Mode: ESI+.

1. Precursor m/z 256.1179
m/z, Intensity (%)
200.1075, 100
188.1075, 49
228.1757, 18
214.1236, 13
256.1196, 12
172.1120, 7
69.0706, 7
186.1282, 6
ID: Tentative composition C12H18NO5+. Another ion of the same compound would help confirm this. It comes off at 12.8 min.

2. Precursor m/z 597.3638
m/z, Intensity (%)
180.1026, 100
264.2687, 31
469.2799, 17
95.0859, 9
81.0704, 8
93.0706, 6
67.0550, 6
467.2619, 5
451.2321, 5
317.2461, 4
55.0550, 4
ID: [M+H]+ of C33H48N4O6, probably Stercobilinogen, CCC1C(=O)NC(Cc2[nH]c(Cc3[nH]c(CC4NC(=O)C(C)C4CC)c(C)c3CCC(=O)O)c(CCC(=O)O)c2C)C1C. It comes off at 12.8 min.
Ranked candidates for C33H48N4O6 [M+H]+: Stercobilinogen, CCC1C(=O)NC(Cc2[nH]c(Cc3[nH]c(CC4NC(=O)C(C)C4CC)c(C)c3CCC(=O)O)c(CCC(=O)O)c2C)C1C (72%); something else (28%)
Peak assignments: 55.0550: C4H7+; 67.0550: C5H7+; 81.0704: C6H9+; 93.0706: C7H9+; 95.0859: C7H11+; 180.1026: C10H14NO2+; 264.2687: C18H34N+

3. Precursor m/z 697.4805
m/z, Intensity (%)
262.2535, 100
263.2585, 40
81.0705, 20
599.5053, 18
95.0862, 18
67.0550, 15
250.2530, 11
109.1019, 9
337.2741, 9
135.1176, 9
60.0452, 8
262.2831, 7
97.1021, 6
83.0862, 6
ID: Precursor loses H3PO4 to 599.5053. By mass alone: 135.1176 C10H15+, 109.1019 C8H13+, 97.1021 C7H13+, 95.0862 C7H11+, 83.0862 C6H11+, 81.0705 C6H9+, 67.0550 C5H7+. It comes off at 12.8 min.

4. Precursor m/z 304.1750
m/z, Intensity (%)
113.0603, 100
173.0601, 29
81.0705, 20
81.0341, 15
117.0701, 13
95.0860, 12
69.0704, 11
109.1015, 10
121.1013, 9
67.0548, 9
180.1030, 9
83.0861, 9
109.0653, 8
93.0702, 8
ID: Tentative composition C14H26NO6+. It comes off at 12.8 min.
Peak assignments: 67.0548: C5H7+; 69.0704: C5H9+; 81.0341: C5H5O+; 81.0705: C6H9+; 83.0861: C6H11+; 93.0702: C7H9+; 95.0860: C7H11+; 109.0653: C7H9O+; 109.1015: C8H13+; 113.0603: C6H9O2+; 117.0701: C9H9+; 121.1013: C9H13+; 173.0601: C11H9O2+

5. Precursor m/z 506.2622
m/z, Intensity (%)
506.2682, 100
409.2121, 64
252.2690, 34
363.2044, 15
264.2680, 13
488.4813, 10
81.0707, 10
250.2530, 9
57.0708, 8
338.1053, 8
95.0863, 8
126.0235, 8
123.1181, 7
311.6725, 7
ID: By mass alone: 95.0863 C7H11+, 81.0707 C6H9+. It comes off at 12.8 min.

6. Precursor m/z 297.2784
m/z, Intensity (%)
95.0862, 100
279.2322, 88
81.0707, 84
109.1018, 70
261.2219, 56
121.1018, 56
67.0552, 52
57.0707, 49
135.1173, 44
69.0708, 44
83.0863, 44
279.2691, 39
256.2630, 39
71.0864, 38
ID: C19H37O2+; most likely C19H36O2 as [M+H]+. No structure assigned. It comes off at 12.8 min.
Peak assignments: 57.0707: C4H9+; 67.0552: C5H7+; 69.0708: C5H9+; 71.0864: C5H11+; 81.0707: C6H9+; 83.0863: C6H11+; 95.0862: C7H11+; 109.1018: C8H13+; 121.1018: C9H13+; 135.1173: C10H15+; 279.2691: C19H35O+ (H2O lost)

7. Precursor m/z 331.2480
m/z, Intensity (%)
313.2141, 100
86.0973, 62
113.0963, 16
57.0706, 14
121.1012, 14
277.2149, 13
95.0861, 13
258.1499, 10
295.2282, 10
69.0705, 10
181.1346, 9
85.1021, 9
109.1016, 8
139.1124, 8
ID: By mass alone: 139.1124 C9H15O+, 121.1012 C9H13+, 113.0963 C7H13O+, 109.1016 C8H13+, 95.0861 C7H11+, 86.0973 C5H12N+, 69.0705 C5H9+, 57.0706 C4H9+. It comes off at 12.8 min.

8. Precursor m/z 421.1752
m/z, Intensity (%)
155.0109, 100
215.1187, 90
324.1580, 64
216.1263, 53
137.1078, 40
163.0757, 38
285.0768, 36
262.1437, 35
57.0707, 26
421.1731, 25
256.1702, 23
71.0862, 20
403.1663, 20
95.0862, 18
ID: Precursor loses H2O to 403.1663. By mass alone: 137.1078 C8H13N2+, 95.0862 C7H11+, 71.0862 C5H11+. It comes off at 12.8 min.

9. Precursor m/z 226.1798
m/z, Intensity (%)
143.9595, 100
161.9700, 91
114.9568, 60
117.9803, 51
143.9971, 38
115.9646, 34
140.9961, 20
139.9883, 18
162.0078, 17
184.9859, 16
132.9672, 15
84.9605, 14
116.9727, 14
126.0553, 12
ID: Tentative composition C13H24NO2+. Much of the strong signal is not assigned to this ion. It comes off at 12.8 min.

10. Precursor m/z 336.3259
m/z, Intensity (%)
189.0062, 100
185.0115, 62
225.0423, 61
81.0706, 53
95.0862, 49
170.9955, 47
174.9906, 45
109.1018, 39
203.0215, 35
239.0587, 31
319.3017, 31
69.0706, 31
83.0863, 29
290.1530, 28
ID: Precursor loses NH3 to 319.3017. By mass alone: 109.1018 C8H13+, 95.0862 C7H11+, 83.0863 C6H11+, 81.0706 C6H9+, 69.0706 C5H9+. It comes off at 12.8 min.

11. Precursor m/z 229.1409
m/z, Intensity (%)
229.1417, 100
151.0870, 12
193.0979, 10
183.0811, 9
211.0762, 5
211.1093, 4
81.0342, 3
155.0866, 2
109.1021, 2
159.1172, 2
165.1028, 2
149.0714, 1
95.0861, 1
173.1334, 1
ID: Unassigned. It comes off at 12.8 min.

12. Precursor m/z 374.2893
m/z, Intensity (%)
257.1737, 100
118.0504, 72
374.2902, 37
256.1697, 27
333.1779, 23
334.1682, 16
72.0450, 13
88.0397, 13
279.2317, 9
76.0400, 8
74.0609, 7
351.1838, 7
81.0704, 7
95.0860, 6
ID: By mass alone: 118.0504 C4H8NO3+, 95.0860 C7H11+, 88.0397 C3H6NO2+, 81.0704 C6H9+, 76.0400 C2H6NO2+, 74.0609 C3H8NO+, 72.0450 C3H6NO+. It comes off at 12.8 min.

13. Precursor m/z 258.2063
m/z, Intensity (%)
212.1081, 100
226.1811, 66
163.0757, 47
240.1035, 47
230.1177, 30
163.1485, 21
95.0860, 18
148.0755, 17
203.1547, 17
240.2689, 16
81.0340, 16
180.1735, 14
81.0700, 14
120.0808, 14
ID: Tentative composition C14H28NO3+. Another ion of the same compound would help confirm this. It comes off at 12.8 min.

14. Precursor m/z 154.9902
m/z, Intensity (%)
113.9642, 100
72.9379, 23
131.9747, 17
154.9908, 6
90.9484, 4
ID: Reads as inorganic or metal-containing ion. It comes off at 12.8 min.

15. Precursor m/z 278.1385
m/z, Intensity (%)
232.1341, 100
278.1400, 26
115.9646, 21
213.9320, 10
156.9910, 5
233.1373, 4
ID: C15H20NO4+; most likely C15H19NO4 as [M+H]+. No structure assigned. It comes off at 12.8 min.
Peak assignments: 232.1341: C14H18NO2+ (CH2O2 lost); 278.1400: C15H20NO4+ (precursor)

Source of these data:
Source given for the study: cereal vinegar sediment (food)
Mass spectrometer: Q Exactive HF-X
Study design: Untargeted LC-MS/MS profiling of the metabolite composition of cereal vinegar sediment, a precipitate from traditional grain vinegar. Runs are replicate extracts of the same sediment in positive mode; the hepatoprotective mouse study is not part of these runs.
Extract: 80% methanol
Method: positive mode, HSS T3, Q Exactive HF-X
Material: cereal vinegar sediment
Data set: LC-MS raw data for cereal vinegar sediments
Tags: cereal vinegar sediment, LC-MS
